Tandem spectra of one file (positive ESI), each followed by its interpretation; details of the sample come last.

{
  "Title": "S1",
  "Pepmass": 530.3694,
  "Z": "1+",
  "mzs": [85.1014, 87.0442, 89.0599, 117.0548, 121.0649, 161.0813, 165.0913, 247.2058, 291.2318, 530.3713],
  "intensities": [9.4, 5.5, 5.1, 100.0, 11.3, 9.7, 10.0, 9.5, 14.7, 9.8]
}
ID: Tentatively CCCCCCCCCc1ccc(OCCOCCOCCOCCOCCOCC(=O)OC)cc1 or a related isomer (C28H48O8, [M+NH4]+). Estimated probability 0.52. Eluted at 10.9 min.
Chance of each structure for C28H48O8 [M+NH4]+: 27% CCCCCCCCCc1ccc(OCCOCCOCCOCCOCCOCC(=O)OC)cc1 | 9% CCCCCCC(C)(C)c1ccc(OCCOCCOCCOCCOCCOCC(=O)OC)cc1 (in silico) | 64% not listed

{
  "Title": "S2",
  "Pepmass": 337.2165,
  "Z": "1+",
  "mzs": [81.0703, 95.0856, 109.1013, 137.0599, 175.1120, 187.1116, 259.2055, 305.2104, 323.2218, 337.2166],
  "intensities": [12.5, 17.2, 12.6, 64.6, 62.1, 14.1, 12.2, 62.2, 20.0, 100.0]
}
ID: Ion formula probably C23H29O2+. Estimated probability 0.79. Eluted at 11.0 min.

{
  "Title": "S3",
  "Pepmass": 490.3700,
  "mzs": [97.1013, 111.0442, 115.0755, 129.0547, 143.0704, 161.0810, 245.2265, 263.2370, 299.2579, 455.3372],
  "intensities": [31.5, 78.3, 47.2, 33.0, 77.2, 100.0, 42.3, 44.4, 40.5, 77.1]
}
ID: Small ions: 161.0810 C7H13O4+, 143.0704 C7H11O3+, 129.0547 C6H9O3+, 115.0755 C6H11O2+, 111.0442 C6H7O2+, 97.1013 C7H13+. Eluted at 11.0 min.

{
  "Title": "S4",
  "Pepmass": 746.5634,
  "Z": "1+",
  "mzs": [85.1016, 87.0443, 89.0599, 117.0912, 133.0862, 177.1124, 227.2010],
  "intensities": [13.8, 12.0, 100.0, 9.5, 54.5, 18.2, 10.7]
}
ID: Tentatively CCCCCCCCCCCCCOCCOCCOCCOCCOCCOCCOCCOCCOCCOCCOCCOCCO or a related isomer (C37H76O13, [M+NH4]+). Estimated probability 0.50. Eluted at 11.0 min.
Chance of each structure for C37H76O13 [M+NH4]+: 37% CCCCCCCCCCCCCOCCOCCOCCOCCOCCOCCOCCOCCOCCOCCOCCOCCO | 4% CC(C)CCCCCCCCCCOCCOCCOCCOCCOCCOCCOCCOCCOCCOCCOCCOCCO | 59% not listed

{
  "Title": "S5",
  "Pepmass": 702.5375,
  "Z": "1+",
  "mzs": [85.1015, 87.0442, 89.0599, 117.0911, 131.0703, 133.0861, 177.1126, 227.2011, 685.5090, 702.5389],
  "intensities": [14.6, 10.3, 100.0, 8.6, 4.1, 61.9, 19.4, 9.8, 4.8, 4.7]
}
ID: C35H76NO12+; most likely C35H72O12 as [M+NH4]+. No structure assigned. Class: Organooxygen compounds. Estimated probability 0.80. Eluted at 11.0 min.
Chance of each structure for C35H72O12 [M+NH4]+: 47% CCCCCCCCCCCCCOCCOCCOCCOCCOCCOCCOCCOCCOCCOCCOCCO | 4% CC(C)CCCCCCCCCCOCCOCCOCCOCCOCCOCCOCCOCCOCCOCCOCCO | 49% not listed

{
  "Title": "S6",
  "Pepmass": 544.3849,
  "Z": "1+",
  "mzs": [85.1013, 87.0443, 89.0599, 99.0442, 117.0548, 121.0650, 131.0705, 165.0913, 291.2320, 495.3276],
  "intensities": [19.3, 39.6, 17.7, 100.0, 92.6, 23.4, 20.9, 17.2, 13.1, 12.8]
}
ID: Tentatively CCCCCCCCCc1ccc(OCCOCCOCCOCCOCCOCCC(=O)OC)cc1 or a related isomer (C29H50O8, [M+NH4]+). Class: Phenol ethers. Estimated probability 0.52. Eluted at 11.0 min.
Chance of each structure for C29H50O8 [M+NH4]+: 16% CCCCCCCCCc1ccc(OCCOCCOCCOCCOCCOCCC(=O)OC)cc1 | 84% not listed

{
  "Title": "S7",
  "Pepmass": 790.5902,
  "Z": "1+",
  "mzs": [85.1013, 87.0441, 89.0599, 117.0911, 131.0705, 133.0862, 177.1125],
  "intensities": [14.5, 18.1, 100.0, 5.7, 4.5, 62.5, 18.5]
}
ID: C39H84NO14+; most likely C39H80O14 as [M+NH4]+. No structure assigned. Estimated probability 0.84. Eluted at 11.0 min.
Chance of each structure for C39H80O14 [M+NH4]+: 45% CCCCCCCCCCCCCOCCOCCOCCOCCOCCOCCOCCOCCOCCOCCOCCOCCOCCO | 5% CC(C)CCCCCCCCCCOCCOCCOCCOCCOCCOCCOCCOCCOCCOCCOCCOCCOCCO | 50% not listed

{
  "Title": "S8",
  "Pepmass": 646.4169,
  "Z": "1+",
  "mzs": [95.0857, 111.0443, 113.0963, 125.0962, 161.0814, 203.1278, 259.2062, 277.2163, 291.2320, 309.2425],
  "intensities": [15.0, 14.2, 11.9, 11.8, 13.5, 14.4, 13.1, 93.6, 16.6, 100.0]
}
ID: Ion formula probably C33H60NO11+. Estimated probability 0.56. Eluted at 11.0 min.

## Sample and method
Source given for the study: environmental samples
Mass spectrometer: Q Exactive
Preparation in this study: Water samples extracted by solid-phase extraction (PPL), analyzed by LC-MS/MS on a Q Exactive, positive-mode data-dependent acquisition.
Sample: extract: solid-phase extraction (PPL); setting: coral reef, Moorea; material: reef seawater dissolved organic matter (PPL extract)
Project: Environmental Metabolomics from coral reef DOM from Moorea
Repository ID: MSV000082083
